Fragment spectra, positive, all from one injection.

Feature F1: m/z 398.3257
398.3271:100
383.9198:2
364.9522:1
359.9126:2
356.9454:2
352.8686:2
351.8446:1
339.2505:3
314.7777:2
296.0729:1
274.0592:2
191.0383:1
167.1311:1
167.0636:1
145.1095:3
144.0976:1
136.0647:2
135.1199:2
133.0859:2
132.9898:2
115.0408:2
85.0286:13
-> Best ion formula, uncertain: C23H44NO4+. It comes off at 250 s.

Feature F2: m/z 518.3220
518.3224:100 [C24H50NNaO7P+ precursor]
516.3172:4
515.8148:9
515.3157:16
477.0374:5
472.5071:3
460.2517:9
459.2512:51 [C21H41NaO7P+]
423.2789:4
397.1582:4
395.7909:4
350.1564:4
303.9357:3
293.1751:4
242.9396:3
210.8620:3
193.9216:4
184.0725:5
146.9826:11 [C2H5NaO4P+]
105.1078:3
104.1069:19 [C5H14NO+]
86.0971:7 [C5H12N+]
-> A weak lead: LPC 16:0, C24H50NO7P, [M+Na]+. It comes off at 263 s.

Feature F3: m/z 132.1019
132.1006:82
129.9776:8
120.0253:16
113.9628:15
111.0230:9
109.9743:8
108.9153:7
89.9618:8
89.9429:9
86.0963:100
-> Precursor loses CH2O2 to 86.0963. Formula candidates: C6H14NO2+ 0.29. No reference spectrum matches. It comes off at 266 s.

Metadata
Organism or sample type: Mus musculus
MS platform: maXis
This injection: health: autism spectrum disorder model
Study: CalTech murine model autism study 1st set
